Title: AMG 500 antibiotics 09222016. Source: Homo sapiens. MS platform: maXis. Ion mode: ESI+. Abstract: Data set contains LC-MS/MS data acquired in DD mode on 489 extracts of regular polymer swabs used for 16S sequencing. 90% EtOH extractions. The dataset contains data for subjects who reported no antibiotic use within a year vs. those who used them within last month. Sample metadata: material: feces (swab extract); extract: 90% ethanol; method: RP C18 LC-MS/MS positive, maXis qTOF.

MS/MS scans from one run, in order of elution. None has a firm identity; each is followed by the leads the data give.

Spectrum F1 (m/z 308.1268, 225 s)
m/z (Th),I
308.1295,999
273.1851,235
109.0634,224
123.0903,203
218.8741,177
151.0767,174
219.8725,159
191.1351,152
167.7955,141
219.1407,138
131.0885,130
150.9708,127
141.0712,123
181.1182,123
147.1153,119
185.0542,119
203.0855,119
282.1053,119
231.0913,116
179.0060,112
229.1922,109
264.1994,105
By mass alone: 151.0767 C9H11O2+, 141.0712 C11H9+.

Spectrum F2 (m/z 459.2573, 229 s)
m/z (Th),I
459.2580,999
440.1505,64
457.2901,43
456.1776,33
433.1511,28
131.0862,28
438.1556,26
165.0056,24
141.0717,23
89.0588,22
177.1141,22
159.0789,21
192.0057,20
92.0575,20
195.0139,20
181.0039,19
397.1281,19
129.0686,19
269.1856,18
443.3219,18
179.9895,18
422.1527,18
By mass alone: 131.0862 C10H11+.

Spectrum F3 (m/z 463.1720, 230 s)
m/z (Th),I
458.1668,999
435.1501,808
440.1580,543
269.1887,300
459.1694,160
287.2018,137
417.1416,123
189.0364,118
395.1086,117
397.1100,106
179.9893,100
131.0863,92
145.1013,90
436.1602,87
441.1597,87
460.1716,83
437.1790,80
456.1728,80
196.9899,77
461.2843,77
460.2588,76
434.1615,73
Neutral losses: C5H8 to 395.1086. By mass alone: 145.1013 C11H13+, 131.0863 C10H11+.

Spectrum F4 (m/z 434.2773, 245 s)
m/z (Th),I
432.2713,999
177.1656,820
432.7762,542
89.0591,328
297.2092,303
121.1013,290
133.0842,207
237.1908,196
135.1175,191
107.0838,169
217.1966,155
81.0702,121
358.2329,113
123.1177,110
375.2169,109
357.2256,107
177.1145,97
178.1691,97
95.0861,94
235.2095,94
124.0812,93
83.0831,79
Ion formula probably C21H40NO8+. A better scan would help confirm this. Some main peaks are unassigned, so the spectrum may be mixed.

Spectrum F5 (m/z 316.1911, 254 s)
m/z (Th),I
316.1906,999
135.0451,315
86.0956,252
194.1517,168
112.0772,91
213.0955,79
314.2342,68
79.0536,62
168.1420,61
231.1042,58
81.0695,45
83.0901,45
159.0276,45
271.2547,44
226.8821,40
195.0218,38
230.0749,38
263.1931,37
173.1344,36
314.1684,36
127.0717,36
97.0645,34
[M+H]+ of C19H25NO3; a weak lead is piperettine, O=C(CCCCC=Cc1ccc2c(c1)OCO2)N1CCCCC1 or something close to it.

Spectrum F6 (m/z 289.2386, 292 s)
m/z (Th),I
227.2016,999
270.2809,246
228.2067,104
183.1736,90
Likely Diethylene glycol monolaurate, CCCCCCCCCCCC(=O)OCCOCCO or a close isomer (C16H32O4, [M+H]+). Likely class: Fatty Acyls.
Ranked candidates for C16H32O4 [M+H]+: Diethylene glycol monolaurate, CCCCCCCCCCCC(=O)OCCOCCO, p=74% | something else, p=26%

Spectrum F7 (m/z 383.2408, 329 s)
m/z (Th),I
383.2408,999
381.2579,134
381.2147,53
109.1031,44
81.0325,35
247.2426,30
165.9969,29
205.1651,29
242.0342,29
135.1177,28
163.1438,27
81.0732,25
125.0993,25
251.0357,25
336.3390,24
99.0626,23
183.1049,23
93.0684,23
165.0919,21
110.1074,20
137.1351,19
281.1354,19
Ion formula probably C17H31N6O4+. The call may need more than this one scan.

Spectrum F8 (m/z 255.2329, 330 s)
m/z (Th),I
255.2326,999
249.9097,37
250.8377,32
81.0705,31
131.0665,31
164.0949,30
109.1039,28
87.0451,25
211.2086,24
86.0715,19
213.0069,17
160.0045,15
Ion formula probably C16H31O2+.

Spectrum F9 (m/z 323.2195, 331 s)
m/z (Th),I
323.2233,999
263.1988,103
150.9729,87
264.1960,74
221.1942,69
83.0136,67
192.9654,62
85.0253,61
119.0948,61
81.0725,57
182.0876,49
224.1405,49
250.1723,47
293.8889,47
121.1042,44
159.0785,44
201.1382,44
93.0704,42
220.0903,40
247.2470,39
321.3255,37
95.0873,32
Neutral losses: C2H4O2 to 263.1988. By mass alone: 93.0704 C7H9+, 83.0136 C4H3O2+.

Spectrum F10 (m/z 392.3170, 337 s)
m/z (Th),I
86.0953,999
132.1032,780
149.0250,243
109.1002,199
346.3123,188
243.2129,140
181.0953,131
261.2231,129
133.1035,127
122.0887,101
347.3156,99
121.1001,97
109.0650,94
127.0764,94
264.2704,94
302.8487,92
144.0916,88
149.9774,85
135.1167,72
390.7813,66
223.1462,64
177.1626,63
Neutral losses: CH2O2 to 346.3123. By mass alone: 135.1167 C10H15+, 132.1032 C6H14NO2+, 127.0764 C7H11O2+.

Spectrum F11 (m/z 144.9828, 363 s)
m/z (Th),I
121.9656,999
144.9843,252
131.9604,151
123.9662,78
Reads as inorganic or metal-containing ion.

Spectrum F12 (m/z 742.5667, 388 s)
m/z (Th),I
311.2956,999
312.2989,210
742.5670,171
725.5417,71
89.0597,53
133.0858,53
[M+NH4]+ of C38H76O12; a weak lead is CCCCCCCCCCCCCCCCCC(=O)OCCOCCOCCOCCOCCOCCOCCOCCOCCOCCO or something close to it. Likely class: Fatty Acyls.
Ranked candidates for C38H76O12 [M+NH4]+: CCCCCCCCCCCCCCCCCC(=O)OCCOCCOCCOCCOCCOCCOCCOCCOCCOCCO, p=69% | something else, p=31%

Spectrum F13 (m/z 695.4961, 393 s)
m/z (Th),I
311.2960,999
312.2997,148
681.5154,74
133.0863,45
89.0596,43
Likely CCCCCCCCCCCCCCCCCC(=O)OCCOCCOCCOCCOCCOCCOCCOCCOCC(=O)O or a close isomer (C36H70O12, [M+H]+). Likely class: Carboxylic acids and derivatives.
Ranked candidates for C36H70O12 [M+H]+: CCCCCCCCCCCCCCCCCC(=O)OCCOCCOCCOCCOCCOCCOCCOCCOCC(=O)O, p=71% | something else, p=29%

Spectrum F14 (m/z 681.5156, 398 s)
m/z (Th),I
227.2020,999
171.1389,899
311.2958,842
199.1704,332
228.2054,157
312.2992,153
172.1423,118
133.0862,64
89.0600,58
[M+H]+ of C36H72O11; a weak lead is CCCCCCCCCCCCCCCCCC(=O)OCCOCCOCCOCCOCCOCCOCCOCCOCCO or something close to it. Likely class: Fatty Acyls.
Ranked candidates for C36H72O11 [M+H]+: CCCCCCCCCCCCCCCCCC(=O)OCCOCCOCCOCCOCCOCCOCCOCCOCCO, p=54% | something else, p=46%

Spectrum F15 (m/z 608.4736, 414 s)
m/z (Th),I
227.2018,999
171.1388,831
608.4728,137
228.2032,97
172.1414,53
[M+NH4]+ of C32H62O9; a weak lead is CCCCCCCCCCCC(=O)OCCOCCOCCOCCOCCOCCOC(=O)CCCCCCC or something close to it. Likely class: Glycerolipids.
Ranked candidates for C32H62O9 [M+NH4]+: CCCCCCCCCCCC(=O)OCCOCCOCCOCCOCCOCCOC(=O)CCCCCCC, p=64% | CCCCCCCCCCCC(=O)OCCOCCOCCOCCOCCOCCOC(=O)C(CC)CCCC, p=4% | something else, p=32%

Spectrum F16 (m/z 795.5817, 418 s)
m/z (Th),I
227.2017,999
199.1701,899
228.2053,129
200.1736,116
[M+H]+ of C42H82O13; a weak lead is CCCCCCCCCCCC(=O)OCCOCCOCCOCCOCCOCCOCCOCCOCCOCCOC(=O)CCCCCCCCC or something close to it.
Ranked candidates for C42H82O13 [M+H]+: CCCCCCCCCCCC(=O)OCCOCCOCCOCCOCCOCCOCCOCCOCCOCCOC(=O)CCCCCCCCC, p=66% | something else, p=34%

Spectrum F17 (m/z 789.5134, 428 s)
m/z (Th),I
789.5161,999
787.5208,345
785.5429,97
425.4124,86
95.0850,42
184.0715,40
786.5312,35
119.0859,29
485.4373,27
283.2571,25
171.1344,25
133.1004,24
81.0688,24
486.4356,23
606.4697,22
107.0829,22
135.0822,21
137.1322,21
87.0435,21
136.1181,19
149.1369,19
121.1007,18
By mass alone: 137.1322 C10H17+, 119.0859 C9H11+, 87.0435 C4H7O2+.

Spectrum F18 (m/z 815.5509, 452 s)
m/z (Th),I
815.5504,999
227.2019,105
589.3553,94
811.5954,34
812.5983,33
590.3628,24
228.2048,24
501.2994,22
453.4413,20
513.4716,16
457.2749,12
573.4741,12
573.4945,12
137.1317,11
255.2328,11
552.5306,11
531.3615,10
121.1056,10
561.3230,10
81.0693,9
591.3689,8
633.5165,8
Unassigned.

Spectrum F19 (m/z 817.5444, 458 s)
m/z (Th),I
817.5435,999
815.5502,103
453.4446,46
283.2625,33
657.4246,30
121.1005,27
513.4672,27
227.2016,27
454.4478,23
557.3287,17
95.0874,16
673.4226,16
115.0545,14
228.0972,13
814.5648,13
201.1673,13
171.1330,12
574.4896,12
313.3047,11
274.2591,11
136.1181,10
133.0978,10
By mass alone: 115.0545 C9H7+.

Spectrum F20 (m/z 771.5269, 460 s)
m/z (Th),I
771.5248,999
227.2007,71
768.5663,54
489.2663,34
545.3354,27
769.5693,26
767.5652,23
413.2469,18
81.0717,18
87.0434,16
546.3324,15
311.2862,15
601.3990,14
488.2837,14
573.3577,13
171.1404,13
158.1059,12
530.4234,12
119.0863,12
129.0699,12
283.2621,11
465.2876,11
By mass alone: 129.0699 C10H9+, 119.0863 C9H11+, 87.0434 C4H7O2+.

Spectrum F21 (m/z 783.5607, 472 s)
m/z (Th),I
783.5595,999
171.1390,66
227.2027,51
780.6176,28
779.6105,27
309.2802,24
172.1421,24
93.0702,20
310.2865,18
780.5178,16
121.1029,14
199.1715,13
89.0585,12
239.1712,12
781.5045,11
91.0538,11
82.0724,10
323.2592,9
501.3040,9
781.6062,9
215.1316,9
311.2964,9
By mass alone: 171.1390 C10H19O2+, 93.0702 C7H9+, 91.0538 C7H7+.

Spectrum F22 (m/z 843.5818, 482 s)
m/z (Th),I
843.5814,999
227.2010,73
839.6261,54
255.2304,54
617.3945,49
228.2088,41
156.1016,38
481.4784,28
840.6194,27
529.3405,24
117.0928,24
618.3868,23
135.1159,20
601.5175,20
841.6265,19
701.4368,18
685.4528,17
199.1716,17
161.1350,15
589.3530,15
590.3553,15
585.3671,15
No annotation.
